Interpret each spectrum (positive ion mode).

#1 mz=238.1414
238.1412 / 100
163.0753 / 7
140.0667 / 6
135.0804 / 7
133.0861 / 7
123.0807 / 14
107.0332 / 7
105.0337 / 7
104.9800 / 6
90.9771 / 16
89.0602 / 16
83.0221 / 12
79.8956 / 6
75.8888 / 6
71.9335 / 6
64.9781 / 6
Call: Ion formula C11H21NNaO3+; adduct and structure open. Another ion of the same compound would help confirm this. Observed at 195 s.

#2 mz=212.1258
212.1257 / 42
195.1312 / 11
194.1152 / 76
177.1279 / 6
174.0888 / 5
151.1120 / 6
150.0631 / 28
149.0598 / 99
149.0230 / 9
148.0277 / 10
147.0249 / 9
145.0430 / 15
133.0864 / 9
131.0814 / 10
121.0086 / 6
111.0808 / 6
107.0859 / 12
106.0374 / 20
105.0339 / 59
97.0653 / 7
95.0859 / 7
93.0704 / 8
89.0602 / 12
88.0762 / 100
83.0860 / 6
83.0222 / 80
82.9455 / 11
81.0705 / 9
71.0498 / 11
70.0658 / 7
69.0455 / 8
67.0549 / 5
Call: Mass differences fit H2O to 194.1152. By mass alone: 133.0864 C6H13O3+, 89.0602 C4H9O2+, 88.0762 C4H10NO+, 83.0860 C6H11+, 71.0498 C4H7O+, 70.0658 C4H8N+. Observed at 191 s.

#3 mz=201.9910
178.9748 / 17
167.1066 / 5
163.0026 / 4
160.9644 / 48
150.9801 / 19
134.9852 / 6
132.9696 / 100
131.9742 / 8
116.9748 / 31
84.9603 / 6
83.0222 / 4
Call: Reads as inorganic or metal-containing ion. Estimated probability 0.80. Observed at 178 s.

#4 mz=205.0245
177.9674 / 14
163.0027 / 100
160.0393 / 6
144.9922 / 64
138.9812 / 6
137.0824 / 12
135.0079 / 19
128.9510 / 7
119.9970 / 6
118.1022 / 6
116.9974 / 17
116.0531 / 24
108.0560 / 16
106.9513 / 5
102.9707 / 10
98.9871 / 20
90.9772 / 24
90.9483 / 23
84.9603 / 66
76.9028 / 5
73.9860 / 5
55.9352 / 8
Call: Reads as inorganic or metal-containing ion. Estimated probability 0.80. Observed at 179 s.

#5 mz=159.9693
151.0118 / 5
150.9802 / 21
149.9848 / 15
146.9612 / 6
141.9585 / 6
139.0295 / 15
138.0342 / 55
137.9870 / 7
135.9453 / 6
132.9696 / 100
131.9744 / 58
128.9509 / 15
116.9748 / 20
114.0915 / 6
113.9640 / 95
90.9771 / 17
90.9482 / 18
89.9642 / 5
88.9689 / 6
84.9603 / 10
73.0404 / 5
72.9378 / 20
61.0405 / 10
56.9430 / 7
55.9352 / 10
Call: Reads as inorganic or metal-containing ion. Estimated probability 0.80. Observed at 196 s.

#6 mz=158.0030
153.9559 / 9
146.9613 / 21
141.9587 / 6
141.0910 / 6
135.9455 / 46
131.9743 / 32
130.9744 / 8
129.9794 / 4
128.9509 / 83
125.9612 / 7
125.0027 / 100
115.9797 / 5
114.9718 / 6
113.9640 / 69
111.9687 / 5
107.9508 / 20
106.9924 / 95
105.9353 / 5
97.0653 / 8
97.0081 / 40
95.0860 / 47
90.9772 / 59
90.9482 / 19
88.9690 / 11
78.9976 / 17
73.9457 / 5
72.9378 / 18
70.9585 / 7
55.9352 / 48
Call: Likely iron adduct ion: FeC5H10O2+. This scan alone may not settle the call. Estimated probability 0.95. Observed at 182 s.

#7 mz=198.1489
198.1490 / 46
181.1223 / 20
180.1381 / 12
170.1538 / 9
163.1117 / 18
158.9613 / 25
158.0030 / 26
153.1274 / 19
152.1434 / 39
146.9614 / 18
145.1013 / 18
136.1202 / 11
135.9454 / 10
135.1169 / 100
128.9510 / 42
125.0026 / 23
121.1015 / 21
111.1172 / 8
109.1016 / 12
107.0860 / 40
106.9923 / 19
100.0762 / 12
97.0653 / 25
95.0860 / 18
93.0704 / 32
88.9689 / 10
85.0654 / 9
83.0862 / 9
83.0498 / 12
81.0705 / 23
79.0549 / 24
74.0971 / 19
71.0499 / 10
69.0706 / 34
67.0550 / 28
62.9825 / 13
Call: Tentative composition C11H20NO2+. Estimated probability 0.88. Observed at 193 s.
Peaks: 67.0550 C5H7+ (C6H13NO2 lost) | 69.0706 C5H9+ (C6H11NO2 lost) | 71.0499 C4H7O+ (C7H13NO lost) | 74.0971 C4H12N+ (C7H8O2 lost) | 79.0549 C6H7+ (C5H13NO2 lost) | 81.0705 C6H9+ (C5H11NO2 lost) | 83.0498 C5H7O+ (C6H13NO lost) | 83.0862 C6H11+ (C5H9NO2 lost) | 85.0654 C5H9O+ (C6H11NO lost) | 93.0704 C7H9+ (C4H11NO2 lost) | 95.0860 C7H11+ (C4H9NO2 lost) | 97.0653 C6H9O+ (C5H11NO lost) | 100.0762 C5H10NO+ (C6H10O lost) | 107.0860 C8H11+ (C3H9NO2 lost) | 109.1016 C8H13+ (C3H7NO2 lost) | 111.1172 C8H15+ (C3H5NO2 lost) | 121.1015 C9H13+ (C2H7NO2 lost) | 135.1169 C10H15+ (CH5NO2 lost) | 145.1013 C11H13+ (2 H2O + NH3 lost) | 152.1434 C10H18N+ (CH2O2 lost) | 153.1274 C10H17O+ (CH3NO lost) | 163.1117 C11H15O+ (H2O + NH3 lost) | 170.1538 C10H20NO+ (CO lost) | 180.1381 C11H18NO+ (H2O lost) | 181.1223 C11H17O2+ (NH3 lost) | 198.1490 C11H20NO2+ precursor

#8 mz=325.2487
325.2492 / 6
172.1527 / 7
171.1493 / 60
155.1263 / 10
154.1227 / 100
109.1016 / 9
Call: C18H33N2O3+; most likely C18H32N2O3 as [M+H]+. No structure assigned. Estimated probability 0.81. Observed at 192 s.
Peaks: 109.1016 C8H13+ | 154.1227 C9H16NO+ (C9H17NO2 lost) | 171.1493 C9H19N2O+ (C9H14O2 lost) | 325.2492 C18H33N2O3+ precursor

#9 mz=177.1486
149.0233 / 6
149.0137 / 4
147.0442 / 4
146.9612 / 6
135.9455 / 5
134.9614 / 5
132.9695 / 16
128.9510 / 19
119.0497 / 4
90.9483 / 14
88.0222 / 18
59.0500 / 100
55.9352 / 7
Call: C9H21O3+; most likely C9H20O3 as [M+H]+. No structure assigned. Estimated probability 0.74. Observed at 187 s.
Peaks: 59.0500 C3H7O+ (C6H14O2 lost)

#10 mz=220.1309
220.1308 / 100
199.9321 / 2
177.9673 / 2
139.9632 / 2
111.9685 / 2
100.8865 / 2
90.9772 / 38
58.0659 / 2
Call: Tentative composition C11H19NNaO2+. Another ion of the same compound would help confirm this. Observed at 194 s.

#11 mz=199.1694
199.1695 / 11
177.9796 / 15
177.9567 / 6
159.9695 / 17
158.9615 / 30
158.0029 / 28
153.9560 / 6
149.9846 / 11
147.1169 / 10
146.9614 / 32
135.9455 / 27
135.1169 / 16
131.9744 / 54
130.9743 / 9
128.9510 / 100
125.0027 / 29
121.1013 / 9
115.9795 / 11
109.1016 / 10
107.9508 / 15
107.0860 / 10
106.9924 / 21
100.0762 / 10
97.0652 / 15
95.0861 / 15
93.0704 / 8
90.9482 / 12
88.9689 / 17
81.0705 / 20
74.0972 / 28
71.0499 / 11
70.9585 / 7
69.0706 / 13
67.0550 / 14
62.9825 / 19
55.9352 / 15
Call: C12H23O2+; most likely C12H22O2 as [M+H]+. No structure assigned. Much of the strong signal is not assigned to this ion. Observed at 193 s.

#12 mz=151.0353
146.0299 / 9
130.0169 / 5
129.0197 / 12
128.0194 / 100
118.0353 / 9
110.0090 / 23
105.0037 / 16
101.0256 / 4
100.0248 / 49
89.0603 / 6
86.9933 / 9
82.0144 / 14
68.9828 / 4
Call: Likely magnesium adduct ion: MgC5H7N2O2+. Estimated probability 0.79. Observed at 184 s.

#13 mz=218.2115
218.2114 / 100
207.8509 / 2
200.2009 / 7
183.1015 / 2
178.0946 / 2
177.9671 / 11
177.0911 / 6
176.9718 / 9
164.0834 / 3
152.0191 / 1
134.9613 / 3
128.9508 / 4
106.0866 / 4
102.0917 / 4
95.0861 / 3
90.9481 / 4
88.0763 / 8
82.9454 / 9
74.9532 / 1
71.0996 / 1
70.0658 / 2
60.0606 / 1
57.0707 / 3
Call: Ion formula C12H28NO2+; adduct and structure open. Observed at 182 s.

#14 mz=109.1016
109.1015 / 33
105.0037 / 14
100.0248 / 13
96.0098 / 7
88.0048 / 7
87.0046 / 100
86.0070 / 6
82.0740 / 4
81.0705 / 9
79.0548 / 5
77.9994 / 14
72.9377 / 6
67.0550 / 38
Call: Ion formula C8H13+; adduct and structure open. May be an in-source fragment. Much of the strong signal is not assigned to this ion. Observed at 190 s.

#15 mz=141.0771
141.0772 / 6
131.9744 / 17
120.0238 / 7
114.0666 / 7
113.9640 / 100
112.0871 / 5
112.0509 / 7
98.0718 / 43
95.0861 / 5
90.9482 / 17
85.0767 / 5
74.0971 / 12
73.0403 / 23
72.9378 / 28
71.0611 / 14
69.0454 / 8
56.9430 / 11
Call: Tentative composition C5H9N4O+. Much of the strong signal is not assigned to this ion. Observed at 187 s.

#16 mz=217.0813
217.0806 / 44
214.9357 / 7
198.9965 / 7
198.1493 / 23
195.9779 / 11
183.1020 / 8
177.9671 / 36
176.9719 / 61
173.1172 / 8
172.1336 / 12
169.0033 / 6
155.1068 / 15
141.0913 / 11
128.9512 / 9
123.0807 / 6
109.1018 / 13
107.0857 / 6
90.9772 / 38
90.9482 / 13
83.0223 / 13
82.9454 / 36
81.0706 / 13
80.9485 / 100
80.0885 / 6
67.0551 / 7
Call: Unknown. Observed at 192 s.

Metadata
Instrument: Q Exactive
Study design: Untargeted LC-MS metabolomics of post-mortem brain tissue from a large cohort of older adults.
Run type: blank
Project: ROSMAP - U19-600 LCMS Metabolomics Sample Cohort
